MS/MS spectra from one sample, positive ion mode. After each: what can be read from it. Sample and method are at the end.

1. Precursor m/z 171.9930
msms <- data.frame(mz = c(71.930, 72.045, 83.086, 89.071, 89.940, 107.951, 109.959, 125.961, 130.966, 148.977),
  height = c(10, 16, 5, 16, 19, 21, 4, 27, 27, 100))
Reads as inorganic or metal-containing ion. Estimated probability 0.80. RT = 1.3 min

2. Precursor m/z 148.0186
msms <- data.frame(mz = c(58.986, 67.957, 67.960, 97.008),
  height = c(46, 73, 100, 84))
Reads as inorganic or metal-containing ion. Estimated probability 0.65. RT = 1.4 min

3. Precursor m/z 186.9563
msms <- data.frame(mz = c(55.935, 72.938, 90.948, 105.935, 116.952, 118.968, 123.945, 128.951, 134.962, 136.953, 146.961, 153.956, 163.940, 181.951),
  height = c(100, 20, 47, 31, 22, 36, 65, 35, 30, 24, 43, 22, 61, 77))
Reads as inorganic or metal-containing ion. Estimated probability 0.80. RT = 1.3 min

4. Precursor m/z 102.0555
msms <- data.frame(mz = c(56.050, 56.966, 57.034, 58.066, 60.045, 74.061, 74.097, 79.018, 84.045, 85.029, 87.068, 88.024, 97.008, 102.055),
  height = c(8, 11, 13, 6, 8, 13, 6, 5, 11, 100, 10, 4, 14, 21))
C4H8NO2+; most likely C4H7NO2 as [M+H]+. No structure assigned. Estimated probability 0.74. RT = 1.3 min.
Possible structures for C4H7NO2 [M+H]+ (probability): 0.26 Acetoacetamide, CC(=O)CC(N)=O | 0.74 other
Fragment ions: 56.050: C3H6N+ loss of CH2O2 | 57.034: C3H5O+ loss of CH3NO | 58.066: C3H8N+ loss of CO2 | 60.045: C2H6NO+ loss of C2H2O | 74.061: C3H8NO+ loss of CO | 84.045: C4H6NO+ loss of H2O | 85.029: C4H5O2+ loss of NH3 | 102.055: C4H8NO2+ precursor

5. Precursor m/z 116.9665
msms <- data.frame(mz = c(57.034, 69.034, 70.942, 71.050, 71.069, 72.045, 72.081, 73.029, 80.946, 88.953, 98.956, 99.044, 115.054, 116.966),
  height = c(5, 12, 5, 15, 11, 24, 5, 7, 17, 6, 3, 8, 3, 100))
Neutral losses: H2O to 98.956, 2 H2O to 80.946. RT = 1.3 min

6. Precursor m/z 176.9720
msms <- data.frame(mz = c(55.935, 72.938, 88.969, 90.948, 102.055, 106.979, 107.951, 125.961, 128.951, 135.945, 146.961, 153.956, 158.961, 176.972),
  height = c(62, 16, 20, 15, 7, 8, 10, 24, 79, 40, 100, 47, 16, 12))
Reads as inorganic or metal-containing ion. Estimated probability 0.80. RT = 1.4 min

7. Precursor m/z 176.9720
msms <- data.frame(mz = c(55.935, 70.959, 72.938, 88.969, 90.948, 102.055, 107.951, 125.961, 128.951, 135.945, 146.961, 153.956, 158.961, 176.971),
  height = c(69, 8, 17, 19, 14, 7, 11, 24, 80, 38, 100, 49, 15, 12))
Reads as inorganic or metal-containing ion. Estimated probability 0.80. RT = 1.3 min

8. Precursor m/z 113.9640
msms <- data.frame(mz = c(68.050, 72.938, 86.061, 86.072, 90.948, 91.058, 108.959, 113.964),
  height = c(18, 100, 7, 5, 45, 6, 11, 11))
Probably not a sample metabolite as such: iron adduct ion, FeC2H4NO+. Estimated probability 0.97. RT = 1.4 min

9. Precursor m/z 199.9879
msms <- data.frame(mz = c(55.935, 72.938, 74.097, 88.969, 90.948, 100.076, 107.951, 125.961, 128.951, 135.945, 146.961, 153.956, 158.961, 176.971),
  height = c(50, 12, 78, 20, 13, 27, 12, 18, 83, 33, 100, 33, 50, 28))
Reads as inorganic or metal-containing ion. Estimated probability 0.80. RT = 1.3 min

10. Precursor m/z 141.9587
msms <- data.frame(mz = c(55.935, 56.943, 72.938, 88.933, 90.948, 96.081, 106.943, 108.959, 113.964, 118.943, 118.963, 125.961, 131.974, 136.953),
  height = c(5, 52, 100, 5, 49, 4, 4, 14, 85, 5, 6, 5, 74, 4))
Reads as inorganic or metal-containing ion. Estimated probability 0.80. RT = 1.3 min

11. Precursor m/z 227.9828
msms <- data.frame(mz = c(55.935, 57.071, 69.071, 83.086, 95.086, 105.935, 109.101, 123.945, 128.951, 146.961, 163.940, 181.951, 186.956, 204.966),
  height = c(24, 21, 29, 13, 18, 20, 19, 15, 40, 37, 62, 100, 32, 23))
Reads as inorganic or metal-containing ion. Estimated probability 0.80. RT = 1.4 min

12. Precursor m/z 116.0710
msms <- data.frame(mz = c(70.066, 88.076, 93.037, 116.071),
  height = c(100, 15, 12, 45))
[M+H]+ of C5H9NO2; probably Proline, O=C(O)C1CCCN1 or a near isomer. Estimated probability 0.71. RT = 1.3 min.
Possible structures for C5H9NO2 [M+H]+ (probability): 0.36 Proline, O=C(O)C1CCCN1 | 0.64 other
Fragment ions: 70.066: C4H8N+ loss of CH2O2 | 88.076: C4H10NO+ loss of CO | 116.071: C5H10NO2+ precursor

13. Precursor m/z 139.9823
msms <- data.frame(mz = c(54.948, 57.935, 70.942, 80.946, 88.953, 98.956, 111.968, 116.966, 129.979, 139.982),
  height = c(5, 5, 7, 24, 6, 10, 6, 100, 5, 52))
Reads as inorganic or metal-containing ion. Estimated probability 0.80. RT = 1.3 min

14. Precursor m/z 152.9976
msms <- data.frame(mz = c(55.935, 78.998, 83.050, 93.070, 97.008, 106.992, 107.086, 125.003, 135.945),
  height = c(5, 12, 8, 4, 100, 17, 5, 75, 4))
Reads as metal adduct ion. Estimated probability 0.77. RT = 1.3 min

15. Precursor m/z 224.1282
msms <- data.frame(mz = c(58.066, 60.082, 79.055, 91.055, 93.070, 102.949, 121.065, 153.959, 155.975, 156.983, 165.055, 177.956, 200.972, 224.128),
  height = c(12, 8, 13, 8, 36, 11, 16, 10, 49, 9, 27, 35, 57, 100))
Best ion formula, uncertain: C12H18NO3+. RT = 1.3 min

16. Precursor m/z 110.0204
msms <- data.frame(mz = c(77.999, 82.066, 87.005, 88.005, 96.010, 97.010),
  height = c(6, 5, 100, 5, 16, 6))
Probably not a sample metabolite as such: magnesium adduct ion, MgC2H4N3O+. Estimated probability 0.92. RT = 1.4 min

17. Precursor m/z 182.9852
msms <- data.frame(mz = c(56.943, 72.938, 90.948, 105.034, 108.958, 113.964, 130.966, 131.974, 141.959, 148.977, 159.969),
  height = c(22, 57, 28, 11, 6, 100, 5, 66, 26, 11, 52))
Reads as inorganic or metal-containing ion. Estimated probability 0.80. RT = 1.4 min

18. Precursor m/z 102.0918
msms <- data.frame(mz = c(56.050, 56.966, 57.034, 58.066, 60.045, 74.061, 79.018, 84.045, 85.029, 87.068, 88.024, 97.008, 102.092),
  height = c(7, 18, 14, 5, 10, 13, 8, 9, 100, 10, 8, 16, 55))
Best ion formula, uncertain: C5H12NO+. Some main peaks are unassigned, so the spectrum may be mixed. RT = 1.3 min

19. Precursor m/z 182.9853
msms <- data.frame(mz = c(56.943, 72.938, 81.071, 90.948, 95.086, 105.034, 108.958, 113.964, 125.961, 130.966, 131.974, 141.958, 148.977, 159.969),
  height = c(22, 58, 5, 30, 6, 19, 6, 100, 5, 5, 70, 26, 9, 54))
Reads as inorganic or metal-containing ion. A better scan would help confirm this. Estimated probability 0.78. RT = 1.3 min

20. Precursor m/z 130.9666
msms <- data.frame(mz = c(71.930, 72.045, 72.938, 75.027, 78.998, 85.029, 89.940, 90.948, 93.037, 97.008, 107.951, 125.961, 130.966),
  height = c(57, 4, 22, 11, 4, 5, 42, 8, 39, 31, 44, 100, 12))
Reads as inorganic or metal-containing ion. Estimated probability 0.80. RT = 1.3 min

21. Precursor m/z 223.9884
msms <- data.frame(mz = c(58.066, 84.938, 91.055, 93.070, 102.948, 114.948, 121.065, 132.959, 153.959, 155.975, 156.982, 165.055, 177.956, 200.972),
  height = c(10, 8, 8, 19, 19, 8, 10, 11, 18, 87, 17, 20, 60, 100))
Reads as inorganic or metal-containing ion. Estimated probability 0.80. RT = 1.4 min

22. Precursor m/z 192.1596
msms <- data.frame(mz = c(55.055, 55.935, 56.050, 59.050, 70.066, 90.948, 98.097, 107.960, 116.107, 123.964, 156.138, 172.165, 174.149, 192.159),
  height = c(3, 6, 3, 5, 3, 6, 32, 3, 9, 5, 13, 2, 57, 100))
[M+H]+ of C9H21NO3, probably Triisopropanolamine, CC(O)CN(CC(C)O)CC(C)O. Estimated probability 0.86. RT = 1.3 min.
Possible structures for C9H21NO3 [M+H]+ (probability): 0.86 Triisopropanolamine, CC(O)CN(CC(C)O)CC(C)O | 0.14 other
Fragment ions: 55.055: C4H7+ | 56.050: C3H6N+ | 59.050: C3H7O+ | 70.066: C4H8N+ | 98.097: C6H12N+ loss of C3H10O3 | 116.107: C6H14NO+ loss of C3H8O2 | 174.149: C9H20NO2+ loss of H2O | 192.159: C9H22NO3+ precursor

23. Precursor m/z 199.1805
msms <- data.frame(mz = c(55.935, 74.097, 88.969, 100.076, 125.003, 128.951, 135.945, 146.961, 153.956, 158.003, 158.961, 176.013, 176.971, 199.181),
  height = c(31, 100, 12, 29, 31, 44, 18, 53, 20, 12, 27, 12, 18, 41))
The ion is C11H23N2O+. A better scan would help confirm this. Some main peaks are unassigned, so the spectrum may be mixed. RT = 1.4 min

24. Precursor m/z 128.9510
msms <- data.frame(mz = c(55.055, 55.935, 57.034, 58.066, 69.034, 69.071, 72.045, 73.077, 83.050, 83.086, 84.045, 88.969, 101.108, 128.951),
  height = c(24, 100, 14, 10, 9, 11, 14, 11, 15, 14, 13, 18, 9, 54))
Unknown. RT = 1.3 min

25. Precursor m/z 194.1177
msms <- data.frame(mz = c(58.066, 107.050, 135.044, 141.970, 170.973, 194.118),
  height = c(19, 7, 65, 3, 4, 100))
[M]+ of C11H16NO2; best candidate, uncertain: (4-carboxyphenyl)methyl-trimethylazanium, C[N+](C)(C)Cc1ccc(C(=O)O)cc1. Estimated probability 0.57. RT = 1.3 min.
Possible structures for C11H16NO2 [M]+ (probability): 0.57 (4-carboxyphenyl)methyl-trimethylazanium, C[N+](C)(C)Cc1ccc(C(=O)O)cc1 | 0.06 (3-carboxyphenyl)methyl-trimethylazanium, C[N+](C)(C)Cc1cccc(C(=O)O)c1 | 0.37 other
Fragment ions: 58.066: C3H8N+ | 107.050: C7H7O+ loss of C4H9NO | 135.044: C8H7O2+ loss of C3H9N | 194.118: C11H16NO2+ precursor

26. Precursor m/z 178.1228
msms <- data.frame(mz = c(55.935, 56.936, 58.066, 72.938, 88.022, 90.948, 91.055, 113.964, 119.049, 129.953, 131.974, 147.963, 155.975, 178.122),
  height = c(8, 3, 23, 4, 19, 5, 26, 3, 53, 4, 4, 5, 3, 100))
Best ion formula, uncertain: C11H16NO+. This spectrum alone may not be enough to confirm it. Estimated probability 0.84. RT = 1.3 min.
Possible structures for C11H16NO [M]+ (probability): 0.20 (2-formylphenyl)methyl-trimethylazanium, C[N+](C)(C)Cc1ccccc1C=O | 0.12 trimethyl(phenacyl)azanium, C[N+](C)(C)CC(=O)c1ccccc1 | 0.08 (3-formylphenyl)methyl-trimethylazanium, C[N+](C)(C)Cc1cccc(C=O)c1 | 0.05 (4-formylphenyl)methyl-trimethylazanium, C[N+](C)(C)Cc1ccc(C=O)cc1 | 0.55 other
Fragment ions: 58.066: C3H8N+ | 91.055: C7H7+ loss of C4H9NO | 119.049: C8H7O+ loss of C3H9N | 178.122: C11H16NO+ precursor

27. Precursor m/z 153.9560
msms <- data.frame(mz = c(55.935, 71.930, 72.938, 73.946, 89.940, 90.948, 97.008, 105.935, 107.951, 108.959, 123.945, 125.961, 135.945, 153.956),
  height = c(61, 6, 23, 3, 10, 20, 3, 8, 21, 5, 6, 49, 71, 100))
Probably not a sample metabolite as such: iron adduct ion, FeC2H5NO2Na+. Estimated probability 0.97. RT = 1.3 min

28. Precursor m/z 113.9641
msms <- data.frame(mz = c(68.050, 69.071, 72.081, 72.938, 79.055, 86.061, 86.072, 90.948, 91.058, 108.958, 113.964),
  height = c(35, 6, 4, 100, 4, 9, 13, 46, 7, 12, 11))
Probably not a sample metabolite as such: iron adduct ion, FeC2H4NO+. Estimated probability 0.97. RT = 1.3 min

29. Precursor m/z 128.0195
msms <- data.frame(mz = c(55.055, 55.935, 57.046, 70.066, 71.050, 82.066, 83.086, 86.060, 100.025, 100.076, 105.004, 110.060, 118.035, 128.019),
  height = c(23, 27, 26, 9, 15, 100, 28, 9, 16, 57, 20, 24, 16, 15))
Neutral losses: CO to 100.025. RT = 1.3 min

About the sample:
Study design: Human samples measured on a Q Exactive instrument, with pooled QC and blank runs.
Method: Q Exactive
Run type: blank
Title: data grenoble-08-06-2020-blabla
MassIVE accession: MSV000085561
